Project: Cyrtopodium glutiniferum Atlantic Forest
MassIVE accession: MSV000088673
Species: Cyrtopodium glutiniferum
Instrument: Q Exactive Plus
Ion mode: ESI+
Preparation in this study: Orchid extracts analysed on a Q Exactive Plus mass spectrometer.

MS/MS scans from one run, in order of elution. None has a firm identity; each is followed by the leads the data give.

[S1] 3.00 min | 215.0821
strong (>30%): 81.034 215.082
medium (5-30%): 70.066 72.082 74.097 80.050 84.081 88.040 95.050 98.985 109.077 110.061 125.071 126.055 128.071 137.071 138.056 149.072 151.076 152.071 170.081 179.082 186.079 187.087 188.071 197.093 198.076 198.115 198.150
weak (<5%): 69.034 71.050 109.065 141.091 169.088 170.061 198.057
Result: The ion is C12H11N2O2+.

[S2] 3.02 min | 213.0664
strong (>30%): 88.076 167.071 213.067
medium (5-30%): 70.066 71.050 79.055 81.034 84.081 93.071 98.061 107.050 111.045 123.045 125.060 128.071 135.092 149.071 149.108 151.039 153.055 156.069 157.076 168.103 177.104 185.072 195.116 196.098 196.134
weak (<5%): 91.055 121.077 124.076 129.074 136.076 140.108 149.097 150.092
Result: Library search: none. No confident formula. Mass differences fit CO to 185.072. Low-mass fragments fit 150.092 C9H12NO+, 149.097 C10H13O+, 136.076 C8H10NO+, 135.092 C8H11N2+, 125.060 C7H9O2+, 123.045 C7H7O2+, 111.045 C6H7O2+, 107.050 C7H7O+, 93.071 C7H9+, 91.055 C7H7+, 88.076 C4H10NO+, 81.034 C5H5O+, 79.055 C6H7+, 71.050 C4H7O+, 70.066 C4H8N+. Often a marker: 70.066 (proline immonium); isomers are possible.

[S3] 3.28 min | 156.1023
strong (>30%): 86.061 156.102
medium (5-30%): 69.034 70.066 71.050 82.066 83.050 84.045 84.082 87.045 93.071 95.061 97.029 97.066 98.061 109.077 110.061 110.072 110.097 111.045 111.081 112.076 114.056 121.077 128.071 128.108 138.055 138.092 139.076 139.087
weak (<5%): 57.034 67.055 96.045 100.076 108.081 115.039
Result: Tentative composition C8H14NO2+.
Peaks: 156.102: C8H14NO2+ precursor | 139.076: C8H11O2+ (loss of NH3) | 138.092: C8H12NO+ (loss of H2O) | 128.108: C7H14NO+ (loss of CO) | 128.071: C6H10NO2+ (loss of C2H4) | 114.056: C5H8NO2+ (loss of C3H6) | 112.076: C6H10NO+ (loss of C2H4O) | 111.081: C7H11O+ (loss of CH3NO) | 111.045: C6H7O2+ (loss of C2H7N) | 110.097: C7H12N+ (loss of CH2O2) | 110.061: C6H8NO+ (loss of C2H6O) | 108.081: C7H10N+ (loss of CH4O2) | 100.076: C5H10NO+ (loss of C3H4O) | 98.061: C5H8NO+ (loss of C3H6O) | 97.066: C6H9O+ (loss of C2H5NO) | 97.029: C5H5O2+ (loss of C3H9N) | 96.045: C5H6NO+ (loss of C3H8O) | 93.071: C7H9+ (loss of CH5NO2) | 87.045: C4H7O2+ (loss of C4H7N) | 86.061: C4H8NO+ (loss of C4H6O) | 84.082: C5H10N+ (loss of C3H4O2) | 84.045: C4H6NO+ (loss of C4H8O) | 83.050: C5H7O+ (loss of C3H7NO) | 82.066: C5H8N+ (loss of C3H6O2) | 71.050: C4H7O+ (loss of C4H7NO) | 70.066: C4H8N+ (loss of C4H6O2) | 69.034: C4H5O+ (loss of C4H9NO) | 67.055: C5H7+ (loss of C3H7NO2) | 57.034: C3H5O+ (loss of C5H9NO)

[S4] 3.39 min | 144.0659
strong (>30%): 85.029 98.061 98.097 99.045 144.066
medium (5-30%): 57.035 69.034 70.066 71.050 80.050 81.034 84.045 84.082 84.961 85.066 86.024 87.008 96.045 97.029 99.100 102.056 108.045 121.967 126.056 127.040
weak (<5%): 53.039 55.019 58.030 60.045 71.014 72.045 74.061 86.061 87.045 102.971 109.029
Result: The ion is C6H10NO3+.
Peaks: 144.066: C6H10NO3+ precursor | 127.040: C6H7O3+ (loss of NH3) | 126.056: C6H8NO2+ (loss of H2O) | 109.029: C6H5O2+ (loss of H2O + NH3) | 108.045: C6H6NO+ (loss of 2 H2O) | 102.056: C4H8NO2+ (loss of C2H2O) | 99.045: C5H7O2+ (loss of CH3NO) | 98.061: C5H8NO+ (loss of CH2O2) | 97.029: C5H5O2+ (loss of CH5NO) | 96.045: C5H6NO+ (loss of CH4O2) | 87.045: C4H7O2+ (loss of C2H3NO) | 87.008: C3H3O3+ (loss of C3H7N) | 86.061: C4H8NO+ (loss of C2H2O2) | 86.024: C3H4NO2+ (loss of C3H6O) | 85.066: C5H9O+ (loss of CHNO2) | 85.029: C4H5O2+ (loss of C2H5NO) | 84.045: C4H6NO+ (loss of C2H4O2) | 81.034: C5H5O+ (loss of CH5NO2) | 80.050: C5H6N+ (loss of CH2O2 + H2O) | 74.061: C3H8NO+ (loss of C3H2O2) | 72.045: C3H6NO+ (loss of C3H4O2) | 71.050: C4H7O+ (loss of C2H3NO2) | 71.014: C3H3O2+ (loss of C3H7NO) | 70.066: C4H8N+ (loss of C2H2O3) | 69.034: C4H5O+ (loss of C2H5NO2) | 60.045: C2H6NO+ (loss of C4H4O2) | 58.030: C2H4NO+ (loss of C4H6O2) | 57.035: C3H5O+ (loss of C3H5NO2) | 55.019: C3H3O+ (loss of C3H7NO2) | 53.039: C4H5+ (loss of C2H5NO3)

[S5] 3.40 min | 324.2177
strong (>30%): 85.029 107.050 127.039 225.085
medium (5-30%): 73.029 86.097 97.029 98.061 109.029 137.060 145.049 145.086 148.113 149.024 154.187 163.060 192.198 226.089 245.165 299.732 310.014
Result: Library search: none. No confident formula. Low-mass fragments fit 148.113 C10H14N+, 127.039 C6H7O3+, 109.029 C6H5O2+, 107.050 C7H7O+, 98.061 C5H8NO+, 97.029 C5H5O2+, 86.097 C5H12N+, 85.029 C4H5O2+, 73.029 C3H5O2+.

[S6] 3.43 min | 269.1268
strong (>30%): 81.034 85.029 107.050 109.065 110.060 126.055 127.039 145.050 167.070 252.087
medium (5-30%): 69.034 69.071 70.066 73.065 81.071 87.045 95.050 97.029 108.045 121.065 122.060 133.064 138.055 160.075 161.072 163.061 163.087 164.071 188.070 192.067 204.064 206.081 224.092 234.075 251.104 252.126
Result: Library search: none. No confident formula. Low-mass fragments fit 126.055 C6H8NO2+, 122.060 C7H8NO+, 121.065 C8H9O+, 110.060 C6H8NO+, 109.065 C7H9O+, 108.045 C6H6NO+, 107.050 C7H7O+, 97.029 C5H5O2+, 95.050 C6H7O+, 87.045 C4H7O2+, 85.029 C4H5O2+, 81.071 C6H9+, 81.034 C5H5O+, 73.065 C4H9O+, 70.066 C4H8N+, 69.071 C5H9+, 69.034 C4H5O+.

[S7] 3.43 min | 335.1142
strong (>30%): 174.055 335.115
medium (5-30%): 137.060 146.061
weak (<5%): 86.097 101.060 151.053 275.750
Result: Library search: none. Ranked ion formulas (unconfirmed): C18H15N4O3+ (score 0.34, explains 71%). Low-mass fragments fit 86.097 C5H12N+.

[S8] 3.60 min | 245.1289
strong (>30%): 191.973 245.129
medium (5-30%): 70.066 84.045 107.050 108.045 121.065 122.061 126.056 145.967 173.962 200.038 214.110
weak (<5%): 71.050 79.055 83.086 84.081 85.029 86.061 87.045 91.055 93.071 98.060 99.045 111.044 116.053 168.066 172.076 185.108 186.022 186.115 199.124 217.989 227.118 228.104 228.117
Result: Tentative composition C14H17N2O2+. This ion alone may not settle the call.
Peaks: 245.129: C14H17N2O2+ precursor | 228.104: C14H14NO2+ (loss of NH3) | 227.118: C14H15N2O+ (loss of H2O) | 199.124: C13H15N2+ (loss of CH2O2) | 185.108: C12H13N2+ (loss of C2H4O2) | 172.076: C11H10NO+ (loss of C3H7NO) | 126.056: C6H8NO2+ (loss of C8H9N) | 122.061: C7H8NO+ (loss of C7H9NO) | 121.065: C8H9O+ (loss of C6H8N2O) | 111.044: C6H7O2+ (loss of C8H10N2) | 108.045: C6H6NO+ (loss of C8H11NO) | 107.050: C7H7O+ (loss of C7H10N2O) | 99.045: C5H7O2+ (loss of C9H10N2) | 98.060: C5H8NO+ (loss of C9H9NO) | 93.071: C7H9+ (loss of C7H8N2O2) | 91.055: C7H7+ (loss of C7H10N2O2) | 87.045: C4H7O2+ (loss of C10H10N2) | 86.061: C4H8NO+ (loss of C10H9NO) | 85.029: C4H5O2+ (loss of C10H12N2) | 84.081: C5H10N+ (loss of C9H7NO2) | 84.045: C4H6NO+ (loss of C10H11NO) | 83.086: C6H11+ (loss of C8H6N2O2) | 79.055: C6H7+ (loss of C8H10N2O2) | 71.050: C4H7O+ (loss of C10H10N2O) | 70.066: C4H8N+ (loss of C10H9NO2)

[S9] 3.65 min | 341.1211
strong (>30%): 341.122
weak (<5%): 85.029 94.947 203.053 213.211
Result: Tentative composition C14H22NaO8+. This ion alone may not settle the call.

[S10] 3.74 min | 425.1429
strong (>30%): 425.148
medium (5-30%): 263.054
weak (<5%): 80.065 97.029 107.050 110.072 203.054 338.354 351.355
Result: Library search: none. Ranked ion formulas (unconfirmed): C16H21N6O8+ (score 0.10, explains 69%). Low-mass fragments fit 110.072 C5H8N3+, 107.050 C7H7O+, 97.029 C5H5O2+. Often a marker: 110.072 (histidine immonium); isomers are possible.

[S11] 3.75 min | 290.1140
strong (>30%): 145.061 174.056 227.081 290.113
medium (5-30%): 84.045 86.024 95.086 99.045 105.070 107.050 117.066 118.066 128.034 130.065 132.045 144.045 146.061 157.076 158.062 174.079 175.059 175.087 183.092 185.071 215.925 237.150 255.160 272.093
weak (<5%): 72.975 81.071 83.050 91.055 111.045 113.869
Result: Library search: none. No confident formula. Low-mass fragments fit 144.045 C9H6NO+, 130.065 C9H8N+, 118.066 C8H8N+, 117.066 C4H9N2O2+, 107.050 C7H7O+, 105.070 C8H9+, 99.045 C5H7O2+, 95.086 C7H11+, 86.024 C3H4NO2+, 84.045 C4H6NO+.

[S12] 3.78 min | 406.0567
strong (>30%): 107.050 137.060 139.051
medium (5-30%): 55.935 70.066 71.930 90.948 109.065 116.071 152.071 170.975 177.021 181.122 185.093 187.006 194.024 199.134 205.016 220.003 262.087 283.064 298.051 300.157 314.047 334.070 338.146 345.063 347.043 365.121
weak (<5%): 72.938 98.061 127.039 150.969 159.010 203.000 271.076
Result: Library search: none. No confident formula. Low-mass fragments fit 152.071 C8H10NO2+, 139.051 C6H7N2O2+, 116.071 C5H10NO2+, 109.065 C7H9O+, 107.050 C7H7O+, 70.066 C4H8N+. Often a marker: 70.066 (proline immonium); isomers are possible.

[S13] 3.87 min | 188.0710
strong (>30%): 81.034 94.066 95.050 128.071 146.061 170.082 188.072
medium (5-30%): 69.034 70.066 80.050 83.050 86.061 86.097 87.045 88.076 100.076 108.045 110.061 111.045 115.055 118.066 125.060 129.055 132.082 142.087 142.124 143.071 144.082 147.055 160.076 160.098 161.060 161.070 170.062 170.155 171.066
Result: The ion is C11H10NO2+.

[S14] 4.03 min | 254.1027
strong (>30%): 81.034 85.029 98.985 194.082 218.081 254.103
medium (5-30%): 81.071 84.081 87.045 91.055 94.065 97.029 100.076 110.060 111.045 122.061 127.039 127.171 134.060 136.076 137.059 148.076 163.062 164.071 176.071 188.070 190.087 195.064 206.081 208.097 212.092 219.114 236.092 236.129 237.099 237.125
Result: The ion is C12H16NO5+.
Peaks: 254.103: C12H16NO5+ precursor | 236.092: C12H14NO4+ (loss of H2O) | 212.092: C10H14NO4+ (loss of C2H2O) | 194.082: C10H12NO3+ (loss of C2H4O2) | 190.087: C11H12NO2+ (loss of CH2O2 + H2O) | 176.071: C10H10NO2+ (loss of C2H6O3) | 164.071: C9H10NO2+ (loss of C3H6O3) | 163.062: C6H11O5+ (loss of C6H5N) | 148.076: C9H10NO+ (loss of C3H6O4) | 136.076: C8H10NO+ (loss of C4H6O4) | 134.060: C8H8NO+ (loss of C4H8O4) | 127.039: C6H7O3+ (loss of C6H9NO2) | 122.061: C7H8NO+ (loss of C5H8O4) | 111.045: C6H7O2+ (loss of C6H9NO3) | 110.060: C6H8NO+ (loss of C6H8O4) | 100.076: C5H10NO+ (loss of C7H6O4) | 97.029: C5H5O2+ (loss of C7H11NO3) | 94.065: C6H8N+ (loss of C6H8O5) | 91.055: C7H7+ (loss of C5H9NO5) | 87.045: C4H7O2+ (loss of C8H9NO3) | 85.029: C4H5O2+ (loss of C8H11NO3) | 84.081: C5H10N+ (loss of C7H6O5) | 81.071: C6H9+ (loss of C6H7NO5) | 81.034: C5H5O+ (loss of C7H11NO4)

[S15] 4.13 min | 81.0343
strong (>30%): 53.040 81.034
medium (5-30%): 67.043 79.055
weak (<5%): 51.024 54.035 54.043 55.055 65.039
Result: Tentative composition C5H5O+.
Peaks: 81.034: C5H5O+ precursor | 53.040: C4H5+ (loss of CO)

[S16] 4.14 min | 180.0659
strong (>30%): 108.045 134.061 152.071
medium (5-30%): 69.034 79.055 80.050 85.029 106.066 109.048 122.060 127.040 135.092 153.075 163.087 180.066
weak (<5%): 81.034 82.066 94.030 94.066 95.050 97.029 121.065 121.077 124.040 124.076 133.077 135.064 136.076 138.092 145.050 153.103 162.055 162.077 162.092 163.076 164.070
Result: The ion is C9H10NO3+. This scan alone may not settle the call.
Peaks: 180.066: C9H10NO3+ precursor | 152.071: C8H10NO2+ (loss of CO) | 136.076: C8H10NO+ (loss of CO2) | 134.061: C8H8NO+ (loss of CH2O2) | 127.040: C6H7O3+ (loss of C3H3N) | 122.060: C7H8NO+ (loss of C2H2O2) | 108.045: C6H6NO+ (loss of C3H4O2) | 106.066: C7H8N+ (loss of C2H2O3) | 97.029: C5H5O2+ (loss of C4H5NO) | 94.066: C6H8N+ (loss of C3H2O3) | 85.029: C4H5O2+ (loss of C5H5NO) | 80.050: C5H6N+ (loss of C4H4O3) | 79.055: C6H7+ (loss of C3H3NO3) | 69.034: C4H5O+ (loss of C5H5NO2)
